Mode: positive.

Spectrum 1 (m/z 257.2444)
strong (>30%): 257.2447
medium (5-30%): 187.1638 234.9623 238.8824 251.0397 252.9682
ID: Ion formula probably C16H33O2+. A better scan would help confirm this. Eluted at 3.1 min.

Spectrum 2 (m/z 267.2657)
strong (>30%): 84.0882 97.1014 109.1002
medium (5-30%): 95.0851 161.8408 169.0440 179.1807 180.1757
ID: Ion formula probably C18H35O+. (p = 0.77). Eluted at 8.2 min.
Annotated peaks: 95.0851 = C7H11+ | 97.1014 = C7H13+ | 109.1002 = C8H13+ | 179.1807 = C13H23+ (C5H12O lost)

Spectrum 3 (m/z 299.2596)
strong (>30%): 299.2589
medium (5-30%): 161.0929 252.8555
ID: Ion formula probably C18H35O3+. A better scan would help confirm this. Eluted at 8.8 min.

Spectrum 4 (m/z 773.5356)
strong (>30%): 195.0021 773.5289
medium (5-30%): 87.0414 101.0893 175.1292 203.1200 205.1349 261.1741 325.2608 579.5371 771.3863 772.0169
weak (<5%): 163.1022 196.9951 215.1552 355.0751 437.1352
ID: Ion formula probably C40H79NaO10P+. Eluted at 9.0 min.
Annotated peaks: 195.0021 = C3H9NaO6P+ | 579.5371 = C37H71O4+ | 773.5289 = C40H79NaO10P+ (precursor)

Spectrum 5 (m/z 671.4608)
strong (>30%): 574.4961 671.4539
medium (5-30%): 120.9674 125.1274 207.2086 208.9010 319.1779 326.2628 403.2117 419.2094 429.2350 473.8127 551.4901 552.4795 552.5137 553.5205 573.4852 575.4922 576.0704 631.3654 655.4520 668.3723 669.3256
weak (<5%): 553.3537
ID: Probably PA 34:3, C37H67O8P, as [M+H]+. (p = 0.76). Eluted at 9.1 min.
Annotated peaks: 120.9674 = C2H2O4P+ | 207.2086 = C15H27+ | 429.2350 = C22H38O6P+ | 573.4852 = C37H65O4+ (H3PO4 lost)

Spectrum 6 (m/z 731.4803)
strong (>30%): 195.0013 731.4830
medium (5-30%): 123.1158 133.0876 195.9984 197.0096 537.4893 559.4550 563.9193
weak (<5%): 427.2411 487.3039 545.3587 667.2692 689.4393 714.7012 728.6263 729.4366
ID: Ion formula probably C37H73NaO10P+. Eluted at 9.8 min.
Annotated peaks: 123.1158 = C9H15+ | 195.0013 = C3H9NaO6P+ | 427.2411 = C19H40O8P+ | 487.3039 = C22H48O9P+ | 689.4393 = C34H67NaO10P+ (C3H6 lost) | 731.4830 = C37H73NaO10P+ (precursor)

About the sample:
Organism or sample type: Staphylococcus aureus
Instrument: maXis
This injection: material: bacterial isolate extract; clinical group: atopic dermatitis; extract: ethyl acetate/methanol 50/50, SPE Oasis HLB
Data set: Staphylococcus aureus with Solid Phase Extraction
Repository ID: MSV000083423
